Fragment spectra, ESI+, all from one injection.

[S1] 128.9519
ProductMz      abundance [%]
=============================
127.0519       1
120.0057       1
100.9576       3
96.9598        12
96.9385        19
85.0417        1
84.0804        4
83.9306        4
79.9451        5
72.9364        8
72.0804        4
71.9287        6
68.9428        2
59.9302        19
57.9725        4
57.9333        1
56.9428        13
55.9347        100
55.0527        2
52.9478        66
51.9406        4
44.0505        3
Reads as inorganic or metal-containing ion.

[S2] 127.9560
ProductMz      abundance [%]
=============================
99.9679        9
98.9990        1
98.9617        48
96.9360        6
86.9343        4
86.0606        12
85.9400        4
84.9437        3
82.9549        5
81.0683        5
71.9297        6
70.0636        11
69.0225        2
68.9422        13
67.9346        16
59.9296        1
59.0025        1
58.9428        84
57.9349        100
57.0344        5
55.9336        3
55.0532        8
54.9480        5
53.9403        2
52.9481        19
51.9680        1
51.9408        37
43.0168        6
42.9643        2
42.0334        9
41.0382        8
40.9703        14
Reads as inorganic or metal-containing ion.

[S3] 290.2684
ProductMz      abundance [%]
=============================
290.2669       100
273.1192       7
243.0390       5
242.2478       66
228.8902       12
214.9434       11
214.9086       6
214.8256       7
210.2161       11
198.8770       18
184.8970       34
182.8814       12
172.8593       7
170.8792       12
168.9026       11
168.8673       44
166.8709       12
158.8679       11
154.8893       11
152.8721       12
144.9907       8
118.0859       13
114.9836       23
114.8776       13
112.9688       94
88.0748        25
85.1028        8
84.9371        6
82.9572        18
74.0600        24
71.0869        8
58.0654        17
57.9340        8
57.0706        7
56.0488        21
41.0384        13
Ion formula probably C16H36NO3+. Much of the strong signal is not assigned to this ion.

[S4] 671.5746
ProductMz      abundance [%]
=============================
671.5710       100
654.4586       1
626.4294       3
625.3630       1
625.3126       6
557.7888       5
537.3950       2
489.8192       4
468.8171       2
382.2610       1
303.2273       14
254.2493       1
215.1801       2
Ion formula probably C47H75O2+.

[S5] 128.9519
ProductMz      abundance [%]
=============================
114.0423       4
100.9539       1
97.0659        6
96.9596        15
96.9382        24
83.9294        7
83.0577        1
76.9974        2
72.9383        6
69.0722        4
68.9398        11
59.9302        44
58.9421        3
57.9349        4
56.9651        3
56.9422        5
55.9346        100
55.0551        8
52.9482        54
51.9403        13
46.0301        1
Reads as inorganic or metal-containing ion.

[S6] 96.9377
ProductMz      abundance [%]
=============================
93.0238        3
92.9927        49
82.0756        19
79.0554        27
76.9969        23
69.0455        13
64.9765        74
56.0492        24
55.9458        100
Not annotated.

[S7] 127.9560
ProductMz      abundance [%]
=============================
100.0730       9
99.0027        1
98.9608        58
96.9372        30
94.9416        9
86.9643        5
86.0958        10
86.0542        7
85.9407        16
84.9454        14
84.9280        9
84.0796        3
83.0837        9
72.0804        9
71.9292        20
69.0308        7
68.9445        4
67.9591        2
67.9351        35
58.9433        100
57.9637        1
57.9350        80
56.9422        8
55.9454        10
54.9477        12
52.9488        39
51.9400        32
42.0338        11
Reads as inorganic or metal-containing ion.

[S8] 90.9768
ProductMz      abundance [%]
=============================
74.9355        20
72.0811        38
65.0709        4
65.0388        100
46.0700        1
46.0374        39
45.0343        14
Unknown.

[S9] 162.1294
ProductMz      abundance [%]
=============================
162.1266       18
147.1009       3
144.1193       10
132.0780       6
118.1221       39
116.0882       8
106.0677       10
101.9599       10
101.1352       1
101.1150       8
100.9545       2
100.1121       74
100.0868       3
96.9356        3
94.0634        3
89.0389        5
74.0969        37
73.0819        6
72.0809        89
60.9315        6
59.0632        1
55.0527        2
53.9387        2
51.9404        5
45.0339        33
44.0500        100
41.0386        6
Small ions: 100.1121 C6H14N+, 89.0389 C7H5+, 72.0809 C4H10N+, 44.0500 C2H6N+, 41.0386 C3H5+.

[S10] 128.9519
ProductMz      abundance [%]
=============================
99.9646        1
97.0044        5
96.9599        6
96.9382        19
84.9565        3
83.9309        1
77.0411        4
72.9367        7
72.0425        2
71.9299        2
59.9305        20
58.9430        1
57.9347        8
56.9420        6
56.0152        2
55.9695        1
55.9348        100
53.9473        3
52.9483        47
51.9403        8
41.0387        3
Reads as inorganic or metal-containing ion.

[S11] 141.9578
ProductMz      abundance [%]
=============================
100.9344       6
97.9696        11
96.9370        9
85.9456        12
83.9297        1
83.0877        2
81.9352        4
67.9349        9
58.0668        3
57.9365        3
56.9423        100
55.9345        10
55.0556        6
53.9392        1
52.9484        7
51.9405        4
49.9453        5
Reads as inorganic or metal-containing ion.

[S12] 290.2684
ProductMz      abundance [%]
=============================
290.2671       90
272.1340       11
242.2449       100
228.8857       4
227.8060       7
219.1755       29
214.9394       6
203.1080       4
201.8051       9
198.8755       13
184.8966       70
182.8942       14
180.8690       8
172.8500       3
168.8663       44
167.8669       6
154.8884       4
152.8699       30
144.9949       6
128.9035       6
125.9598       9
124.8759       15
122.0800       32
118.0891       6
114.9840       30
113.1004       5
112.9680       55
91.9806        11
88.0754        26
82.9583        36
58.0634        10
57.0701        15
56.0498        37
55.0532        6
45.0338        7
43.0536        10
Ion formula probably C16H36NO3+. Much of the strong signal is not assigned to this ion.

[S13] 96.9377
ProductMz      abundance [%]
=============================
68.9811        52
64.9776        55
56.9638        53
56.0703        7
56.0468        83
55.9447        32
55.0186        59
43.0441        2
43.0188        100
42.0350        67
Unknown.

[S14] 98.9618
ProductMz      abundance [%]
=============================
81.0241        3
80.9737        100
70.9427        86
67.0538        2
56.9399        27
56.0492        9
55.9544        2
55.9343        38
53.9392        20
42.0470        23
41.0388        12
Reads as inorganic or metal-containing ion.

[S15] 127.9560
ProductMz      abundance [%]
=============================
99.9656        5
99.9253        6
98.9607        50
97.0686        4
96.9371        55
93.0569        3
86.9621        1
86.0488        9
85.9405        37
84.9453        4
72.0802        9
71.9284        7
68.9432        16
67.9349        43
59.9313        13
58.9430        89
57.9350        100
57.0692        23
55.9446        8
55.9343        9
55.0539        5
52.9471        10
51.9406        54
Reads as inorganic or metal-containing ion.

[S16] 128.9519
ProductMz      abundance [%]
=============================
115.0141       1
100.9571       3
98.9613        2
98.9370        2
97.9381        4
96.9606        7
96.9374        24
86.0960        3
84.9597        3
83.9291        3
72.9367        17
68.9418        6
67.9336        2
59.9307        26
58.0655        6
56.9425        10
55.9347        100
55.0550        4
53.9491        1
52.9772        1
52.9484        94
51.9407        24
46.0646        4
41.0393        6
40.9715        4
Reads as inorganic or metal-containing ion.

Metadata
Organism or sample type: Homo sapiens
Instrument: 6545 Q-TOF LC/MS
Dataset: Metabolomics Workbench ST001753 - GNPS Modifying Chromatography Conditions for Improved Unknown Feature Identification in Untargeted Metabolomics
